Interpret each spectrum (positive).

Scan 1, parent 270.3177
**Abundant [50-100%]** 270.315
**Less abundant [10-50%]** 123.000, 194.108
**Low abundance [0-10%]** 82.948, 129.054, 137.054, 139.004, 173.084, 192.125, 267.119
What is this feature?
Ion formula probably C18H40N+. This scan alone may not settle the call. Observed at 6.5 min.

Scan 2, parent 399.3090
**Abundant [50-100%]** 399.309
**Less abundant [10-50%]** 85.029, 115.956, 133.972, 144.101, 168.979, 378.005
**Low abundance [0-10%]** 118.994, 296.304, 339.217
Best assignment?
Ion formula probably C21H44NaO5+. Another ion of the same compound would help confirm this. Observed at 6.5 min.

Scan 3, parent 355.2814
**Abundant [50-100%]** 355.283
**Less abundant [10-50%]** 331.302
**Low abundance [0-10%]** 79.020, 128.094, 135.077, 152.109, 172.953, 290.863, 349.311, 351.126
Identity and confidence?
Ion formula probably C21H39O4+. This scan alone may not settle the call. Observed at 6.6 min.

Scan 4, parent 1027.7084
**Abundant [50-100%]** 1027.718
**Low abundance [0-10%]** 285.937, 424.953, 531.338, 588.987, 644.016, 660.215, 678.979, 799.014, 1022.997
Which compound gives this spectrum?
Ion formula probably C51H104NaO18+. Another ion of the same compound would help confirm this. Observed at 6.6 min.

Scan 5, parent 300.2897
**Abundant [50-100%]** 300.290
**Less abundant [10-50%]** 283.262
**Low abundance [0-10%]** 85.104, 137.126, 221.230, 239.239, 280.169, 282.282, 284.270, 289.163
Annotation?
The ion is C18H38NO2+. Observed at 6.6 min.

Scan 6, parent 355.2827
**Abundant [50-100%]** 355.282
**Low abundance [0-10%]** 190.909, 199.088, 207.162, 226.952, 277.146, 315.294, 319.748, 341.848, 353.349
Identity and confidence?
Ion formula probably C21H39O4+. This scan alone may not settle the call. Observed at 6.6 min.

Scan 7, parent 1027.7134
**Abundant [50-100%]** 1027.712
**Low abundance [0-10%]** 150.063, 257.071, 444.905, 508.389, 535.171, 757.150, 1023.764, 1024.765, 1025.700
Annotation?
Ion formula probably C51H104NaO18+. Another ion of the same compound would help confirm this. Observed at 6.7 min.

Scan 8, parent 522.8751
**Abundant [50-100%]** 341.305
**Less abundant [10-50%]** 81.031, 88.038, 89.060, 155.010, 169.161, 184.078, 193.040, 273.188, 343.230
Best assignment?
Fragments with one fitting formula: 89.060 C4H9O2+, 88.038 C3H6NO2+. Formula: undetermined. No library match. Observed at 6.7 min.

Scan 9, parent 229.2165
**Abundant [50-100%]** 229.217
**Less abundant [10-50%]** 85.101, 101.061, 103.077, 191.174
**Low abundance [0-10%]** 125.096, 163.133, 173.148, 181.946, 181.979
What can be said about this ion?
Ion C14H29O2+, likely [M+H]+ of C14H28O2; structure open. Observed at 6.8 min.

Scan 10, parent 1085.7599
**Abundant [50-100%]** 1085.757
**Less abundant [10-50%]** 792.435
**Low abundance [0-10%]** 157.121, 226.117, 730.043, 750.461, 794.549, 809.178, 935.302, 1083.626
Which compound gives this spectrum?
Ion formula probably C54H110NaO19+. Another ion of the same compound would help confirm this. Observed at 6.9 min.

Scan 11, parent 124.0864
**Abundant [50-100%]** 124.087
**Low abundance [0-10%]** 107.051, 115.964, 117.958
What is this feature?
Ion formula probably C6H10N3+. Observed at 6.9 min.

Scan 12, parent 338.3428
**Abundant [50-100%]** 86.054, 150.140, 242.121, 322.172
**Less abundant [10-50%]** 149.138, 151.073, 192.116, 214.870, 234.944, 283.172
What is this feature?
Ion formula probably C22H44NO+. This scan alone may not settle the call. Observed at 7.0 min.

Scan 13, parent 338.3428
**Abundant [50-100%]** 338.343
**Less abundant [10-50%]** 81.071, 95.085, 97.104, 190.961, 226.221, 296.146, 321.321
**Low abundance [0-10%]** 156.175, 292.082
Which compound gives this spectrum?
Ion formula probably C22H44NO+. This scan alone may not settle the call. Observed at 7.0 min.

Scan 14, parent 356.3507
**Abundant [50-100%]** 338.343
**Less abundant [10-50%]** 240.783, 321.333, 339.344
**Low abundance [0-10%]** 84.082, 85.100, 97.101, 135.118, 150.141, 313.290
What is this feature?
Ion C22H46NO2+, likely [M+H]+ of C22H45NO2; structure open. Observed at 7.0 min.
Peaks: 338.343: C22H44NO+ | 97.101: C7H13+

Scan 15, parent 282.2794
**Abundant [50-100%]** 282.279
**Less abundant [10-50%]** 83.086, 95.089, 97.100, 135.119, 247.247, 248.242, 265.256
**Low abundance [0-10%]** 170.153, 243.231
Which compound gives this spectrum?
The ion is C18H36NO+. Observed at 7.1 min.

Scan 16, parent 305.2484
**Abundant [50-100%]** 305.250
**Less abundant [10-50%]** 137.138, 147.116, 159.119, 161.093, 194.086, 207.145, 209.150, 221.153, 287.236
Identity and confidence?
The ion is C20H33O2+. Observed at 7.1 min.

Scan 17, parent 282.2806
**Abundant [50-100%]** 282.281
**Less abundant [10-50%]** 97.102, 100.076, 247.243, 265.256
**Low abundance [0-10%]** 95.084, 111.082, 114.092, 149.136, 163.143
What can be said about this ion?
The ion is C18H36NO+. Observed at 7.1 min.

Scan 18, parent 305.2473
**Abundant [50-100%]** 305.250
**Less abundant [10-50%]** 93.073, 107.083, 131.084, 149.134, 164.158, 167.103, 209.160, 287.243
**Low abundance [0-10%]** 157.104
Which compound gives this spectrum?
The ion is C20H33O2+. Observed at 7.1 min.

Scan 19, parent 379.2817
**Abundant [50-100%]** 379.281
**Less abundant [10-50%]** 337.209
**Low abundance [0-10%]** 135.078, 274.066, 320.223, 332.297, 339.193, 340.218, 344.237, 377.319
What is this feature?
The ion is C21H40NaO4+. Another ion of the same compound would help confirm this. Observed at 7.2 min.

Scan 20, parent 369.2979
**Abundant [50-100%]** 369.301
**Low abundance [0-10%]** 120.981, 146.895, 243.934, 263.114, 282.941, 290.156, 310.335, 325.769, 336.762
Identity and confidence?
Ion formula probably C22H41O4+. This scan alone may not settle the call. Observed at 7.2 min.

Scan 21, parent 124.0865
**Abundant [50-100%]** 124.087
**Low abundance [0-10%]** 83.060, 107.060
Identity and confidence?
The ion is C6H10N3+. This scan alone may not settle the call. Observed at 7.2 min.
Peaks: 124.087: precursor | 107.060: C6H7N2+ | 83.060: C4H7N2+

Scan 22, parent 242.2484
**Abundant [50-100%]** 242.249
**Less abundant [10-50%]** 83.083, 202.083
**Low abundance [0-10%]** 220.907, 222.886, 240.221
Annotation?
Ion formula probably C15H32NO+. This scan alone may not settle the call. Observed at 7.4 min.

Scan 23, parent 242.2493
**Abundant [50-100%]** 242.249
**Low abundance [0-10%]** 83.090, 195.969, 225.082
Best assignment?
Ion formula probably C15H32NO+. This scan alone may not settle the call. Observed at 7.4 min.

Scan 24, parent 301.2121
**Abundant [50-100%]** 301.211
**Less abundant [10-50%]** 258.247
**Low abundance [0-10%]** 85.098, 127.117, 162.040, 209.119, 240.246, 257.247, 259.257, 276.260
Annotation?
Formula: undetermined. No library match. Observed at 7.5 min.

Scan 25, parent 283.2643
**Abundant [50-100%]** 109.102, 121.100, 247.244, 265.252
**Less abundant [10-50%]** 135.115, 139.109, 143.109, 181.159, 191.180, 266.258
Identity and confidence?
The ion is C18H35O2+. This scan alone may not settle the call. Some main peaks are unassigned, so the spectrum may be mixed. Observed at 7.6 min.

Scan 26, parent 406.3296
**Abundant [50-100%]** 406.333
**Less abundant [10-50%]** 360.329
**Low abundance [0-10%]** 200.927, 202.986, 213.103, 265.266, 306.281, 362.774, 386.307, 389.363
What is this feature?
Ion formula probably C25H44NO3+. This scan alone may not settle the call. Observed at 7.6 min.

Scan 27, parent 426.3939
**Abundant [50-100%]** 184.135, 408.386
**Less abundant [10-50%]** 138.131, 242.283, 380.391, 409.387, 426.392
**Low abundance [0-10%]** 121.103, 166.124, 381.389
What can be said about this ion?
The ion is C26H52NO3+. This scan alone may not settle the call. Observed at 7.7 min.
Peaks: 426.392: precursor | 408.386: C26H50NO2+ | 380.391: C25H50NO+ | 242.283: C16H36N+ | 184.135: C10H18NO2+

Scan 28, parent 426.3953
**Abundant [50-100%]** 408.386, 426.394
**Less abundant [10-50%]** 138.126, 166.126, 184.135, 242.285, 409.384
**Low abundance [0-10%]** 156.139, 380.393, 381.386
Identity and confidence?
The ion is C26H52NO3+. This scan alone may not settle the call. Observed at 7.7 min.
Peaks: 426.394: precursor | 408.386: C26H50NO2+ | 242.285: C16H36N+ | 184.135: C10H18NO2+ | 156.139: C9H18NO+

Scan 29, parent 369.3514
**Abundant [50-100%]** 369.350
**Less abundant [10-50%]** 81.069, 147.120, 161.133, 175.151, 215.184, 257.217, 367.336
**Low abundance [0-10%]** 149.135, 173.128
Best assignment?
The ion is C27H45+. This scan alone may not settle the call. Observed at 7.8 min.

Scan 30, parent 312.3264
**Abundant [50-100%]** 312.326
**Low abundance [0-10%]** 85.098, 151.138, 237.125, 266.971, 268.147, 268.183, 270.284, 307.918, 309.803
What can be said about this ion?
Ion formula probably C20H42NO+. This scan alone may not settle the call. Observed at 7.9 min.

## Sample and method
Sample origin: Homo sapiens
MS platform: impact
Run details: method: C18 reverse phase, ESI positive, Maxis Impact HD; material: feces; extract: ethanol-water (9:1); clinical group: healthy; time: day 0
Title: Malawi Legume Study
